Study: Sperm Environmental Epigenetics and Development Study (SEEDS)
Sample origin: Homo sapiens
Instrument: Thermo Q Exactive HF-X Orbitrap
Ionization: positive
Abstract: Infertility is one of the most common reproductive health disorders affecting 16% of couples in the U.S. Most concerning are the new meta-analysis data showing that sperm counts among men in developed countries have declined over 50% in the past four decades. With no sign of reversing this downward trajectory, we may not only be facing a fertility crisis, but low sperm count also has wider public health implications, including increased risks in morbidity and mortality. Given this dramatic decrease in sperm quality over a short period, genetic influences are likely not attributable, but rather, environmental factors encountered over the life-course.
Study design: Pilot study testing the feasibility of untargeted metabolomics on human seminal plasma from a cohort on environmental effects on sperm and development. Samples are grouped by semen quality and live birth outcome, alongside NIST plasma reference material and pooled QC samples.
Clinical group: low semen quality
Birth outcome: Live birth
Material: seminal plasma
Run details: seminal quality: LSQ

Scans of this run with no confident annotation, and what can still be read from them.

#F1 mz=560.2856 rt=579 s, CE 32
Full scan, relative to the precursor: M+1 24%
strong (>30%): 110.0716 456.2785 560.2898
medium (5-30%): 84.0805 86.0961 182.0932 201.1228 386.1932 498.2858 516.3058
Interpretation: Fragments with one fitting formula: 110.0716 C5H8N3+, 86.0961 C5H12N+, 84.0805 C5H10N+. Possible markers: 110.0716 (histidine immonium), 86.0961 (leucine or isoleucine immonium), 84.0805 (lysine or pipecolate immonium). No confident formula. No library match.

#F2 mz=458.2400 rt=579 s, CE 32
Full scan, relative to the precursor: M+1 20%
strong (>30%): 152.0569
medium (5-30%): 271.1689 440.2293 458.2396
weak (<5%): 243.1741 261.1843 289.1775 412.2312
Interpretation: Neutral losses: H2O to 440.2293. No confident formula. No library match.

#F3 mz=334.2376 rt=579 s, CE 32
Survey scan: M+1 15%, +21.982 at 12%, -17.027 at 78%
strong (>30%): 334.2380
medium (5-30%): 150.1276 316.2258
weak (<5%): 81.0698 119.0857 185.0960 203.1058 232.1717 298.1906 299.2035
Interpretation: Ion formula C20H32NO3+; adduct and structure open.

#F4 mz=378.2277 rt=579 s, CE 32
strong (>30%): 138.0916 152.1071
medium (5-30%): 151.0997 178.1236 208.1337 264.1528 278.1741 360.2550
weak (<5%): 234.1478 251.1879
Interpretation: Ion formula probably C21H32NO5+. Confidence 0.81. The spectrum may be mixed.
Fragment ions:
  208.1337: C12H18NO2+
  178.1236: C11H16NO+
  152.1071: C9H14NO+
  151.0997: C9H13NO+•
  138.0916: C8H12NO+

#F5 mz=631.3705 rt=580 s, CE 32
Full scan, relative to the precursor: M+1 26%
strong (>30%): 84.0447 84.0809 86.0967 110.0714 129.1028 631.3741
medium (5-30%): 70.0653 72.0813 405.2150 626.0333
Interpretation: Fragments with one fitting formula: 129.1028 C6H13N2O+, 110.0714 C5H8N3+, 86.0967 C5H12N+, 84.0809 C5H10N+, 84.0447 C4H6NO+, 72.0813 C4H10N+, 70.0653 C4H8N+. Possible markers: 110.0714 (histidine immonium), 86.0967 (leucine or isoleucine immonium), 84.0809 (lysine or pipecolate immonium). No confident formula. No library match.

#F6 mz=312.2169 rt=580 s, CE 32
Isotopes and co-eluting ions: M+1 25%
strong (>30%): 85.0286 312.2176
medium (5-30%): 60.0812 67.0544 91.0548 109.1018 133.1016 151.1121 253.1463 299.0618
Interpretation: Ion formula C17H30NO4+; adduct and structure open. Confidence 1.00.
Fragment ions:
  312.2176: precursor
  151.1121: C10H15O+
  133.1016: C10H13+
  109.1018: C8H13+
  91.0548: C7H7+
  85.0286: C4H5O2+
  67.0544: C5H7+
  60.0812: C3H10N+

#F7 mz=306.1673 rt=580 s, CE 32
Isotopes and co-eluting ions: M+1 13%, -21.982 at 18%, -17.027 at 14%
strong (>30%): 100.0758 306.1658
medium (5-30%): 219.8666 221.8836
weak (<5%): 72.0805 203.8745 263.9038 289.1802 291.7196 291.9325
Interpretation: Fragments with one fitting formula: 100.0758 C5H10NO+. Tentative formulas, best first: C15H25NNaO4+ (score 0.11, explains 40%). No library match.

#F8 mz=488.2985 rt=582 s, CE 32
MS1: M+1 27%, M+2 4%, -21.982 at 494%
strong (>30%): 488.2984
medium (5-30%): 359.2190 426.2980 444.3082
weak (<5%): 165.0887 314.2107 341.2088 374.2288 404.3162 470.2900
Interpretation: C26H43NNaO6+; most likely C26H43NO6 as [M+Na]+. No structure assigned. Confidence 0.86.
Fragment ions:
  488.2984: precursor
  444.3082: C25H43NNaO4+
  426.2980: C25H41NNaO3+
  404.3162: C25H42NO3+
  359.2190: C20H32NaO4+
  341.2088: C20H30NaO3+
  165.0887: C8H14NaO2+

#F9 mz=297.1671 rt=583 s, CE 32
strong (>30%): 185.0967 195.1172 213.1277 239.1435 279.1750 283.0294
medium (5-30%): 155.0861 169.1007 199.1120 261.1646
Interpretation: Ion formula probably C14H26NaO5+. This spectrum alone may not be enough to confirm it. The spectrum may be mixed.

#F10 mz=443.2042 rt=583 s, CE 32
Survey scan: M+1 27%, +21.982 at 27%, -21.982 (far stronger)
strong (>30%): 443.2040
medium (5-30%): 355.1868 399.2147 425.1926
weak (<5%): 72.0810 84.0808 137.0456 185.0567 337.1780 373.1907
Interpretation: Ion formula probably C23H32NaO7+. This ion alone may not settle the call. Confidence 0.73.
Fragment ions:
  443.2040: precursor
  425.1926: C23H30NaO6+
  399.2147: C22H32NaO5+
  337.1780: C20H26NaO3+
  185.0567: C10H10NaO2+
  137.0456: C4H9O5+

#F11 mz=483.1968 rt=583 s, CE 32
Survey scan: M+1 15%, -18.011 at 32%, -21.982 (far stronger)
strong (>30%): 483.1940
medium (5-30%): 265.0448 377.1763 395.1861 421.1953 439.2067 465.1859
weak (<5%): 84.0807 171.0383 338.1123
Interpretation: Neutral losses: H2O to 465.1859, CO2 to 439.2067. Fragments with one fitting formula: 84.0807 C5H10N+. No confident formula. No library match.

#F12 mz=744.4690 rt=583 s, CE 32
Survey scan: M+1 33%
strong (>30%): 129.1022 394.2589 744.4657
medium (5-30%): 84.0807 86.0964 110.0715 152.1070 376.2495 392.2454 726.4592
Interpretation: Neutral losses: H2O to 726.4592. Fragments with one fitting formula: 152.1070 C9H14NO+, 129.1022 C6H13N2O+, 110.0715 C5H8N3+, 86.0964 C5H12N+, 84.0807 C5H10N+. Possible markers: 110.0715 (histidine immonium), 86.0964 (leucine or isoleucine immonium), 84.0807 (lysine or pipecolate immonium). Tentative formulas, best first: C43H62N5O6+ (score 0.11, explains 94%). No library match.

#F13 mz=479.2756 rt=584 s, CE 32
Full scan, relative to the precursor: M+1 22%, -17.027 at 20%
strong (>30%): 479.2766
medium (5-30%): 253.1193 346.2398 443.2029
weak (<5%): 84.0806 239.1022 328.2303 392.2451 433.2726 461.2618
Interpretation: Fragments with one fitting formula: 84.0806 C5H10N+. Possible markers: 84.0806 (lysine or pipecolate immonium). No confident formula. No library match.

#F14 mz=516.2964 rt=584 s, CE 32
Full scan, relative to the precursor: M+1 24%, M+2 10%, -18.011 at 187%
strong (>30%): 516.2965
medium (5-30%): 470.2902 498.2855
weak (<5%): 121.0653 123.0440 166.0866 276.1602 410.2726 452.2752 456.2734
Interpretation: C29H42NO7+; most likely C29H41NO7 as [M+H]+. No structure assigned. Confidence 0.77.
Fragment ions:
  516.2965: precursor
  498.2855: C29H40NO6+
  470.2902: C28H40NO5+
  456.2734: C27H38NO5+
  276.1602: C16H22NO3+
  166.0866: C9H12NO2+
  123.0440: C7H7O2+
  121.0653: C8H9O+

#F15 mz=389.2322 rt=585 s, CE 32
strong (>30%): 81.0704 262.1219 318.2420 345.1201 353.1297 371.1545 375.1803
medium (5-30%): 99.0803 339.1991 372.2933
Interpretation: Fragments with one fitting formula: 99.0803 C6H11O+, 81.0704 C6H9+. No confident formula. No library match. The spectrum may be mixed.

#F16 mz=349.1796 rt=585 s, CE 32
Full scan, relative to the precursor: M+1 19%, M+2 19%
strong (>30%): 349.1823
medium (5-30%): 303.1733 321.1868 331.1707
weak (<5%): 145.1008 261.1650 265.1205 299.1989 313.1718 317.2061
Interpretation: Ion formula probably C23H25O3+. Confidence 0.82.
Fragment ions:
  349.1823: precursor
  331.1707: C23H23O2+
  261.1650: C20H21+
  145.1008: C11H13+

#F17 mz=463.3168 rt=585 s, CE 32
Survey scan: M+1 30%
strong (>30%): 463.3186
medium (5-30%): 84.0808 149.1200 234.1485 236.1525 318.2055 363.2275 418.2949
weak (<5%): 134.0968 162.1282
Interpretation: Ion formula probably C26H43N2O5+. Confidence 0.63.
Fragment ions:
  463.3186: precursor
  418.2949: C25H40NO4+
  363.2275: C20H31N2O4+
  236.1525: C13H20N2O2+•
  234.1485: C14H20NO2+
  162.1282: C11H16N+
  149.1200: C10H15N+•
  134.0968: C9H12N+
  84.0808: C5H10N+

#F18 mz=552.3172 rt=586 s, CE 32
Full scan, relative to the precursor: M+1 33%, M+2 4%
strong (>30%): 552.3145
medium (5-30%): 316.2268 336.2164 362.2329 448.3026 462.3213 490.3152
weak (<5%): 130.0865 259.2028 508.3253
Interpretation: Fragments with one fitting formula: 130.0865 C6H12NO2+. No confident formula. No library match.

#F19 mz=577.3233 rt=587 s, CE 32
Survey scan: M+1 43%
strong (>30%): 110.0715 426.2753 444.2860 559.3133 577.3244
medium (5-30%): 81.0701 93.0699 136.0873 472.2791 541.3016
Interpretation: Ion formula probably C29H45N4O8+. Confidence 0.63.
Fragment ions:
  577.3244: precursor
  559.3133: C29H43N4O7+
  541.3016: C29H41N4O6+
  472.2791: C23H40N2O8+•
  444.2860: C25H38N3O4+
  426.2753: C25H36N3O3+
  136.0873: C7H10N3+
  110.0715: C5H8N3+
  93.0699: C7H9+
  81.0701: C6H9+

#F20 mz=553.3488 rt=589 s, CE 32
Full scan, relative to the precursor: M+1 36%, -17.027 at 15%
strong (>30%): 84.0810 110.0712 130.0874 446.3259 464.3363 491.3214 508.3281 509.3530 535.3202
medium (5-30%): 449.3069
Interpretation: Neutral losses: CH3NO to 508.3281. Fragments with one fitting formula: 110.0712 C5H8N3+, 84.0810 C5H10N+. Possible markers: 110.0712 (histidine immonium), 84.0810 (lysine or pipecolate immonium). No confident formula. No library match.

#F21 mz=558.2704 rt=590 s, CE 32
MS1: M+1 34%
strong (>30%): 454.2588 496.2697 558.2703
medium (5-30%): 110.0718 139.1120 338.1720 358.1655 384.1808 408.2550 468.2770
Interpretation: Fragments with one fitting formula: 139.1120 C9H15O+, 110.0718 C5H8N3+. Possible markers: 110.0718 (histidine immonium). No confident formula. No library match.

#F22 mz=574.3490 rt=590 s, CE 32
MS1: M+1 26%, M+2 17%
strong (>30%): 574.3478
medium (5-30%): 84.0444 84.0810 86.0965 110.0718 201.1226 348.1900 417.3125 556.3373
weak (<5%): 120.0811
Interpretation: Ion formula probably C31H48N3O7+. This scan alone may not settle the call. Confidence 0.79.
Candidates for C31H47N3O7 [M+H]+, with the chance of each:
  C=C(C)CC(O)C(=O)N(C)C(C=O)(C(=O)C(N)CC(C)C)C(C(=O)CCN)(C(=O)C(O)CC(C)C)c1ccccc1 (0.15)
  something else (0.85)
Fragment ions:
  574.3478: precursor
  556.3373: C31H46N3O6+
  417.3125: C25H41N2O3+
  201.1226: C9H17N2O3+
  120.0811: C8H10N+
  110.0718: C5H8N3+
  86.0965: C5H12N+
  84.0810: C5H10N+
  84.0444: C4H6NO+

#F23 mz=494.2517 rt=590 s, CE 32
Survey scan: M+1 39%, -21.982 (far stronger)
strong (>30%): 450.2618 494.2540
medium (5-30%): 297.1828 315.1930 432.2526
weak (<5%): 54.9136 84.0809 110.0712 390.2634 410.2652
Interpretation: Ion formula probably C27H37NNaO6+. Confidence 0.71.
Fragment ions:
  494.2540: precursor
  450.2618: C26H37NNaO4+
  432.2526: C26H35NNaO3+
  390.2634: C23H36NO4+
  315.1930: C18H28NaO3+
  297.1828: C18H26NaO2+
  84.0809: C5H10N+

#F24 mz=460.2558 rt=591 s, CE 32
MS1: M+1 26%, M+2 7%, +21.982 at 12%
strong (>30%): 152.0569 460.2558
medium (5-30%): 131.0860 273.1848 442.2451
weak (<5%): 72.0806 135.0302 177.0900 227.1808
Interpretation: Tentatively C=C1C(COC(=O)CC(C)C)C(OC(=O)CCCCC)CC1n1cnc2c(=O)[nH]c(N)nc21 or a related isomer (C23H33N5O5, [M+H]+). Confidence 0.51.
Candidates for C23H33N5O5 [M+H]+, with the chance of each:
  C=C1C(COC(=O)CC(C)C)C(OC(=O)CCCCC)CC1n1cnc2c(=O)[nH]c(N)nc21 (0.36)
  something else (0.64)
Fragment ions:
  460.2558: precursor
  442.2451: C23H32N5O4+
  273.1848: C18H25O2+
  152.0569: C5H6N5O+
  131.0860: C10H11+

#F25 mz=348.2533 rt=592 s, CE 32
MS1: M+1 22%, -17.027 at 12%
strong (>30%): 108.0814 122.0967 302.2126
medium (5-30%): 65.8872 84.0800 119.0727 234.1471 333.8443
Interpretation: Ion formula probably C21H34NO3+. Confidence 0.74.
Fragment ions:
  302.2126: C19H28NO2+
  122.0967: C8H12N+
  119.0727: C8H9N+•
  108.0814: C7H10N+
  84.0800: C5H10N+

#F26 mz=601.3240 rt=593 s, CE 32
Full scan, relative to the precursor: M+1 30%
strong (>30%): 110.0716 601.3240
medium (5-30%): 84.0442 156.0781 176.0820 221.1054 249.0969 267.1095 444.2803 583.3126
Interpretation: Neutral losses: H2O to 583.3126. Fragments with one fitting formula: 110.0716 C5H8N3+, 84.0442 C4H6NO+. Possible markers: 110.0716 (histidine immonium), 84.0442 (glutamate or glutamine fragment). No confident formula. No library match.

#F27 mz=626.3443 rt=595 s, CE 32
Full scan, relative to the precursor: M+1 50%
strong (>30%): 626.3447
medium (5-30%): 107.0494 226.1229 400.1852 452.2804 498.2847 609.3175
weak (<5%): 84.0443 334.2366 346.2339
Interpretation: Ion formula probably C34H48N3O8+. Confidence 0.63.
Fragment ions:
  626.3447: precursor
  609.3175: C34H45N2O8+
  498.2847: C29H40NO6+
  452.2804: C28H38NO4+
  400.1852: C18H28N2O8+•
  346.2339: C16H32N3O5+
  226.1229: C15H16NO+
  107.0494: C7H7O+
  84.0443: C4H6NO+

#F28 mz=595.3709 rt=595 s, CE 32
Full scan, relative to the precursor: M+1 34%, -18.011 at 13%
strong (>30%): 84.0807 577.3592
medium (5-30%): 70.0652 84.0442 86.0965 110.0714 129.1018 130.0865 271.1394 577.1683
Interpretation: Fragments with one fitting formula: 130.0865 C6H12NO2+, 110.0714 C5H8N3+, 86.0965 C5H12N+, 84.0807 C5H10N+, 84.0442 C4H6NO+, 70.0652 C4H8N+. Possible markers: 110.0714 (histidine immonium), 84.0807 (lysine or pipecolate immonium). No confident formula. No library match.

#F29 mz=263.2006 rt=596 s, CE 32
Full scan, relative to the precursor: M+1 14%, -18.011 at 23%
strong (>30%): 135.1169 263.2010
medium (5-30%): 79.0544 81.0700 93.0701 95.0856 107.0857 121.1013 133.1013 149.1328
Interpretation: A weak lead: FA 17:3;O, C17H28O3, [M+H-H2O]+. Confidence 0.56.
Fragment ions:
  263.2010: precursor
  149.1328: C11H17+
  135.1169: C10H15+
  133.1013: C10H13+
  121.1013: C9H13+
  107.0857: C8H11+
  95.0856: C7H11+
  93.0701: C7H9+
  81.0700: C6H9+
  79.0544: C6H7+

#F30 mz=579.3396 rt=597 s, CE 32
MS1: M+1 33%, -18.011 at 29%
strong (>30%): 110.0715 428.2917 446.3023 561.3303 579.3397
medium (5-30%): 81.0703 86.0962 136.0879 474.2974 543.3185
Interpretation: C29H47N4O8+; most likely C29H46N4O8 as [M+H]+. No structure assigned. Confidence 0.75.
Fragment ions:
  579.3397: precursor
  561.3303: C29H45N4O7+
  543.3185: C29H43N4O6+
  474.2974: C26H40N3O5+
  446.3023: C25H40N3O4+
  428.2917: C25H38N3O3+
  136.0879: C7H10N3+
  110.0715: C5H8N3+
  86.0962: C5H12N+
  81.0703: C6H9+

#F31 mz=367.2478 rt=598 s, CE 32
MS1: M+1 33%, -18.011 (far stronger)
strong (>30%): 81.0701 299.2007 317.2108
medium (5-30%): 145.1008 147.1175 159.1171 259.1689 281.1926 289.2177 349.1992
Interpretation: Fragments with one fitting formula: 159.1171 C12H15+, 147.1175 C11H15+, 145.1008 C11H13+, 81.0701 C6H9+. No confident formula. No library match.

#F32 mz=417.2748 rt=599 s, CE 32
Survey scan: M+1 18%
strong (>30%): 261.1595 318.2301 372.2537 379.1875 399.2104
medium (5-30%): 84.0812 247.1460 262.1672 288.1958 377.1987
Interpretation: Neutral losses: CH3NO to 372.2537. Fragments with one fitting formula: 84.0812 C5H10N+. Possible markers: 84.0812 (lysine or pipecolate immonium). No confident formula. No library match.

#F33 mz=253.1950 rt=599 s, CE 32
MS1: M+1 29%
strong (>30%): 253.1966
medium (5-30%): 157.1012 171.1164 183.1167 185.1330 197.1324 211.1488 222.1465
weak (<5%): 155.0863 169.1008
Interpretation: Ion formula C19H25+; adduct and structure open. Confidence 1.00.
Fragment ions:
  253.1966: precursor
  211.1488: C16H19+
  197.1324: C15H17+
  185.1330: C14H17+
  183.1167: C14H15+
  171.1164: C13H15+
  169.1008: C13H13+
  157.1012: C12H13+
  155.0863: C12H11+

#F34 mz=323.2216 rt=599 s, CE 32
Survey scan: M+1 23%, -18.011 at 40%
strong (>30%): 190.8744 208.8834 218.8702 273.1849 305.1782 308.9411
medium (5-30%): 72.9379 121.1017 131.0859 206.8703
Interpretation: Fragments with one fitting formula: 131.0859 C10H11+, 121.1017 C9H13+. No confident formula. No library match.
